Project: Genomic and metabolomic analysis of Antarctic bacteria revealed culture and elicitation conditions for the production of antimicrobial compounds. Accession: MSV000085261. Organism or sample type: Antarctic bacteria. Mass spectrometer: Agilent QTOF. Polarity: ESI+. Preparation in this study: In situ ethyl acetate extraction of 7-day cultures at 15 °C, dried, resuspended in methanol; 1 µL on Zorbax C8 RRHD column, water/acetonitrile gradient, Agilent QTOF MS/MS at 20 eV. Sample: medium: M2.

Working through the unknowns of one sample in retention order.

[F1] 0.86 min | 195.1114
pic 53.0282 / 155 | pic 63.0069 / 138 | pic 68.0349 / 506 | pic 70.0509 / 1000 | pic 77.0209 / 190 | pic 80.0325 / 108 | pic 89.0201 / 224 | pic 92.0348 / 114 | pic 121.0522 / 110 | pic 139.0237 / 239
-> Ion formula probably C10H15N2O2+. A better scan would help confirm this. Much of the strong signal is not assigned to this ion.

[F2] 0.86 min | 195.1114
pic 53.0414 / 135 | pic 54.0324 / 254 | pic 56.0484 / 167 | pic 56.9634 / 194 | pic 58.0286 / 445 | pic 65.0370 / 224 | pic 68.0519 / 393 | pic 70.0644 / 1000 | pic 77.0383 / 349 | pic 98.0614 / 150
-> Tentatively O=C1C2CCCN2C(=O)C2CCCN12 or a related isomer (C10H14N2O2, [M+H]+). A better scan would help confirm this.
Structure candidates for C10H14N2O2 [M+H]+, most likely first: O=C1C2CCCN2C(=O)C2CCCN12 0.56; C=CCC1NC(=O)C2CCCN2C1=O 0.04; not listed 0.40

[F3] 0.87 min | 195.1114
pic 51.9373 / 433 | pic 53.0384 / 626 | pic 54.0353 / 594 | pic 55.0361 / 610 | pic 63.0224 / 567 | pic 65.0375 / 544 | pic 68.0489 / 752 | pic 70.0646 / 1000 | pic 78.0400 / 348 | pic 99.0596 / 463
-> Ion formula probably C10H15N2O2+.
Structure candidates for C10H14N2O2 [M+H]+, most likely first: C=CCN=C1C(=O)C(NCC=C)C1O 0.06; CNC(C)=CC1=NCC=CCOC1=O 0.05; O=C1C2CCCN2C(=O)C2CCCN12 0.05; not listed 0.84

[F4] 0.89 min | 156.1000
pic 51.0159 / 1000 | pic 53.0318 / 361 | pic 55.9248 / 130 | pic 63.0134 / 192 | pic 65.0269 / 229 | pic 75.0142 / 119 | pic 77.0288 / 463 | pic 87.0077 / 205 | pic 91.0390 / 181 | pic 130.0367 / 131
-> Ion formula probably C8H14NO2+. A better scan would help confirm this. Much of the strong signal is not assigned to this ion.

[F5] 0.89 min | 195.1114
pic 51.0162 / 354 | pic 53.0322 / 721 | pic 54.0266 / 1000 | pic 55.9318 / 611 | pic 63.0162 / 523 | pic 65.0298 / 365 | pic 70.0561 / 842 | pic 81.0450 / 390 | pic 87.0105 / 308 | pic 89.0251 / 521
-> Ion formula probably C10H15N2O2+. A better scan would help confirm this. Much of the strong signal is not assigned to this ion.

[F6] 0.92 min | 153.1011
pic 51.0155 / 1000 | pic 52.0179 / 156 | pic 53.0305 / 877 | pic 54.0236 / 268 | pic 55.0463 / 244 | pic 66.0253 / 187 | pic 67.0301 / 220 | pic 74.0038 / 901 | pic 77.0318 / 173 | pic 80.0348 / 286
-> Ion formula probably C8H13N2O+. Another ion of the same compound would help confirm this. Much of the strong signal is not assigned to this ion.

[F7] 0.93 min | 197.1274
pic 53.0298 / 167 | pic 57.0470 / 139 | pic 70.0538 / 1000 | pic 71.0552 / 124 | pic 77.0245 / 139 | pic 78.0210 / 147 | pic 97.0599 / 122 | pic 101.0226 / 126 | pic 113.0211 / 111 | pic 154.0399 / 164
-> Ion formula probably C10H17N2O2+. A better scan would help confirm this. Much of the strong signal is not assigned to this ion.

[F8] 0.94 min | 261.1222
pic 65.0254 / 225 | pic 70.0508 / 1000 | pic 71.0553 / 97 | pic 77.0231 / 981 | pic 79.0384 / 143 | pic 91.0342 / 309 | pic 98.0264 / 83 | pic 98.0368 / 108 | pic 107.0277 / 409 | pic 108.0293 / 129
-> Likely cyclo(tyrosyl-prolyl), O=C1NC(Cc2ccc(O)cc2)C(=O)N2CCCC12 or a close isomer (C14H16N2O3, [M+H]+). Likely class: Carboxylic acids and derivatives. A better scan would help confirm this.
Structure candidates for C14H16N2O3 [M+H]+, most likely first: cyclo(tyrosyl-prolyl), O=C1NC(Cc2ccc(O)cc2)C(=O)N2CCCC12 0.86; not listed 0.14

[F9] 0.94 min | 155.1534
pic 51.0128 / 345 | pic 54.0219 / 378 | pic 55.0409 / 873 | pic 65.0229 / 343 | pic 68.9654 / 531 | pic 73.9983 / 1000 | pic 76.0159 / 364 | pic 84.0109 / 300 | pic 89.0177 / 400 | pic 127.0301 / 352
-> Ion formula probably C9H19N2+. A better scan would help confirm this. Much of the strong signal is not assigned to this ion.

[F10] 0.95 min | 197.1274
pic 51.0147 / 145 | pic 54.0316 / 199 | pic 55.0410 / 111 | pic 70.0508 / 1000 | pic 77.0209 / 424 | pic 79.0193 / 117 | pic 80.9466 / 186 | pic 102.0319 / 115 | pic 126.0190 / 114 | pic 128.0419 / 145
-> Ion formula probably C10H17N2O2+. A better scan would help confirm this.

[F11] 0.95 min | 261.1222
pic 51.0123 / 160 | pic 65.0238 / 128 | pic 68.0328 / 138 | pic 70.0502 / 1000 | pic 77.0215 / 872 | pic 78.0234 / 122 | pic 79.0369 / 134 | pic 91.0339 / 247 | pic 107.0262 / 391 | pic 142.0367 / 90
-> The ion is C14H17N2O3+. A better scan would help confirm this.

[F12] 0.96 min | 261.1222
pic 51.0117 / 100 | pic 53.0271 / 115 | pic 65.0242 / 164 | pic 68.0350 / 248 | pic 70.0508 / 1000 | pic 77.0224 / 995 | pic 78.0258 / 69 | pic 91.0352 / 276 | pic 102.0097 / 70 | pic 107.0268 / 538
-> Tentatively cyclo(tyrosyl-prolyl), O=C1NC(Cc2ccc(O)cc2)C(=O)N2CCCC12 or a related isomer (C14H16N2O3, [M+H]+). Likely class: Carboxylic acids and derivatives. A better scan would help confirm this.
Structure candidates for C14H16N2O3 [M+H]+, most likely first: cyclo(tyrosyl-prolyl), O=C1NC(Cc2ccc(O)cc2)C(=O)N2CCCC12 0.67; not listed 0.33

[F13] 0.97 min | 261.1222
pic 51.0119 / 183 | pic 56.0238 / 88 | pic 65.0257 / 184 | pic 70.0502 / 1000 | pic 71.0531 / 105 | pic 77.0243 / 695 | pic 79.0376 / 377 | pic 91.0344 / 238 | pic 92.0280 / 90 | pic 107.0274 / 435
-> Ion formula probably C14H17N2O3+. A better scan would help confirm this.

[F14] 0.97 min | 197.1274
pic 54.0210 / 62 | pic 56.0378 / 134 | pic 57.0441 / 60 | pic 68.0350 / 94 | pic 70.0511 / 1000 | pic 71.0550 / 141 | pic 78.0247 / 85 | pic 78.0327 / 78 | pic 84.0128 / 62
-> Ion formula probably C10H17N2O2+. Likely class: Carboxylic acids and derivatives. A better scan would help confirm this.
Structure candidates for C10H16N2O2 [M+H]+, most likely first: 2-(pyrrolidine-1-carbonyl)pyrrolidine-1-carbaldehyde, O=CN1CCCC1C(=O)N1CCCC1 0.13; not listed 0.87

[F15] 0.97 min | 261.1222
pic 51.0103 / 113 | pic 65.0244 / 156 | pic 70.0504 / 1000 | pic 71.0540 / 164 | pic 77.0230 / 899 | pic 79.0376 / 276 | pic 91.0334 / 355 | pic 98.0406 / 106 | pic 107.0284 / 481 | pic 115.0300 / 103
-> Ion formula probably C14H17N2O3+. A better scan would help confirm this.

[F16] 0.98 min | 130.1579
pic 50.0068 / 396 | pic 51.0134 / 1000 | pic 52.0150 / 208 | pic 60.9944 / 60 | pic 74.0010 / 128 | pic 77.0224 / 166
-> Ion formula probably C8H20N+. Much of the strong signal is not assigned to this ion.

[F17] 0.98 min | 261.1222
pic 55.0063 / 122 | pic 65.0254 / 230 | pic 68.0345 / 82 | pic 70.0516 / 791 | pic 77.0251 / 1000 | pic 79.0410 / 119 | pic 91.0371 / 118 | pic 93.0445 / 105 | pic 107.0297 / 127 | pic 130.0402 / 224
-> C14H17N2O3+; most likely C14H16N2O3 as [M+H]+. No structure assigned. A better scan would help confirm this.

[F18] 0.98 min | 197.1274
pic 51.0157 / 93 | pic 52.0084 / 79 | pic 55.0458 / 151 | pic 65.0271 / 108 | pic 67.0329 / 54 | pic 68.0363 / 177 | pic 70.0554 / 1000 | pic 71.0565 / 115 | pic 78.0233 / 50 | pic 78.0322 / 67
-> Ion formula probably C10H17N2O2+. A better scan would help confirm this. Much of the strong signal is not assigned to this ion.

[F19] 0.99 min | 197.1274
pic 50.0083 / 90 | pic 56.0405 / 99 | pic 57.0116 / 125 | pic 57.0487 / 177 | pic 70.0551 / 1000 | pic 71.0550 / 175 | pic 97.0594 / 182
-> Ion formula probably C10H17N2O2+. A better scan would help confirm this. Much of the strong signal is not assigned to this ion.

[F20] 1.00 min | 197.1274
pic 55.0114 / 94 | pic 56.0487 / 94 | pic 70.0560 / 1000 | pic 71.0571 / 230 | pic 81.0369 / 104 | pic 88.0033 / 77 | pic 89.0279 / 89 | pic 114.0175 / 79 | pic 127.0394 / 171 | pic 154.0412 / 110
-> The ion is C10H17N2O2+. A better scan would help confirm this. Much of the strong signal is not assigned to this ion.

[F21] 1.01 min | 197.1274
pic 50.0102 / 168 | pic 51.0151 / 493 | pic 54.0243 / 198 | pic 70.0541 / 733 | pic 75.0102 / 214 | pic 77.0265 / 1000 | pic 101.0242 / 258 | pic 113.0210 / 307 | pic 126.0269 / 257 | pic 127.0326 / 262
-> Ion formula probably C10H17N2O2+. A better scan would help confirm this. Much of the strong signal is not assigned to this ion.

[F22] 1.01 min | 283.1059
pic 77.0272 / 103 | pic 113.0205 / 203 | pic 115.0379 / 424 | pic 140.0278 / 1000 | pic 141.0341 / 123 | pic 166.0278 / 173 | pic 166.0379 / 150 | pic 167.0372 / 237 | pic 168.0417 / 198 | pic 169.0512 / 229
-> The ion is C16H15N2O3+. A better scan would help confirm this.

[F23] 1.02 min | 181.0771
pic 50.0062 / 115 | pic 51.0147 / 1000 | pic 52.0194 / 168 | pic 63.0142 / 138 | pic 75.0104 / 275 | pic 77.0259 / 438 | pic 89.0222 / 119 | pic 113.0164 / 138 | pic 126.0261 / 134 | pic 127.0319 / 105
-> Ion formula probably C12H9N2+. A better scan would help confirm this. Much of the strong signal is not assigned to this ion.

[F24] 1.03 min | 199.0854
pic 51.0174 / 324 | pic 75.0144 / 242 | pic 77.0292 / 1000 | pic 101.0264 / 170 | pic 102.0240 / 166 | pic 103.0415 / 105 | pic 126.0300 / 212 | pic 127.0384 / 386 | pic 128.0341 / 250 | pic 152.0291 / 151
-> The ion is C12H11N2O+. A better scan would help confirm this. Much of the strong signal is not assigned to this ion.

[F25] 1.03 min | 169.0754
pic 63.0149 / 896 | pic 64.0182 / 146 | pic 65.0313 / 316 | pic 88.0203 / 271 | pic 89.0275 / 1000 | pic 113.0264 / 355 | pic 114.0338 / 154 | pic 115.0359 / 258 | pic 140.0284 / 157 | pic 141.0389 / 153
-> The ion is C11H9N2+. A better scan would help confirm this. Much of the strong signal is not assigned to this ion.

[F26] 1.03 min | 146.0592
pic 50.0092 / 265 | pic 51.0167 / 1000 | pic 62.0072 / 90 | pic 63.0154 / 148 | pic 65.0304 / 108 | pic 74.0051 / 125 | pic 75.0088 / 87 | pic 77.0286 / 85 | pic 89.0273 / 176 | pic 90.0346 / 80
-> The ion is C9H8NO+. Much of the strong signal is not assigned to this ion.

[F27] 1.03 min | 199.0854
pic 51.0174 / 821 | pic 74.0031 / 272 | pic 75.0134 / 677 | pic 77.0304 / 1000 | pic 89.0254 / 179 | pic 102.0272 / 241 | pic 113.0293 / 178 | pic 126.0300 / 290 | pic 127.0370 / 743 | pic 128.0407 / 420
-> The ion is C12H11N2O+. A better scan would help confirm this. Much of the strong signal is not assigned to this ion.

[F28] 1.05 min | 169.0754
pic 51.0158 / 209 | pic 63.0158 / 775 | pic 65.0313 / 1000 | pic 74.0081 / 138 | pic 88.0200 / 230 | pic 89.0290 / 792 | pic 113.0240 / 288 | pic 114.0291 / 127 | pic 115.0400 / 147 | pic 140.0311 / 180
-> The ion is C11H9N2+. A better scan would help confirm this. Much of the strong signal is not assigned to this ion.

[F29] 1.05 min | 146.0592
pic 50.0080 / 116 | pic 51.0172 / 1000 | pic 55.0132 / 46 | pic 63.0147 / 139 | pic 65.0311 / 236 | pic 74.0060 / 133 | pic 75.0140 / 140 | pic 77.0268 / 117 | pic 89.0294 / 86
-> The ion is C9H8NO+. Much of the strong signal is not assigned to this ion.

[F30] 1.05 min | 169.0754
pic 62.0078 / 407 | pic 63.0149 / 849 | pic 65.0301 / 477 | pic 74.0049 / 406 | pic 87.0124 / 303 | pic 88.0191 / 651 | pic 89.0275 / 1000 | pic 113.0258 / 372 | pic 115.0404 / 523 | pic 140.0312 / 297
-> The ion is C11H9N2+. A better scan would help confirm this. Much of the strong signal is not assigned to this ion.

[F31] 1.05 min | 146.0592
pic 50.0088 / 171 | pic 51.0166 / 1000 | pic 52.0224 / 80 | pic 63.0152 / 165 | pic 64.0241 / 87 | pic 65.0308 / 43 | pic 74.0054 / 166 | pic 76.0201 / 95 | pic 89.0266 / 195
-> The ion is C9H8NO+. Much of the strong signal is not assigned to this ion.

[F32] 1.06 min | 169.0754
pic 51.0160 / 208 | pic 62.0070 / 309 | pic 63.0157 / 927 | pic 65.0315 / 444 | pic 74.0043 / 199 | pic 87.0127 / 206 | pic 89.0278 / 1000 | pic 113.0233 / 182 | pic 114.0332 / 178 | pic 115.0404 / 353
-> The ion is C11H9N2+. A better scan would help confirm this. Much of the strong signal is not assigned to this ion.

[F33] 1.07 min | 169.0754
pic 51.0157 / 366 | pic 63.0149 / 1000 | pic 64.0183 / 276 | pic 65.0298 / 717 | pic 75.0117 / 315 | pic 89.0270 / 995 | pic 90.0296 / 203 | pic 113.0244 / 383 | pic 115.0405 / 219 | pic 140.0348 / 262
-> The ion is C11H9N2+. A better scan would help confirm this. Much of the strong signal is not assigned to this ion.

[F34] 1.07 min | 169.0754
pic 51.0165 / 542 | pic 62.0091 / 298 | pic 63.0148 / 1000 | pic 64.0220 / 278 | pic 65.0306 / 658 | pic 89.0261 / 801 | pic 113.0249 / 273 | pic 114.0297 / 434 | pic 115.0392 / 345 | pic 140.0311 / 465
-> The ion is C11H9N2+. A better scan would help confirm this. Much of the strong signal is not assigned to this ion.
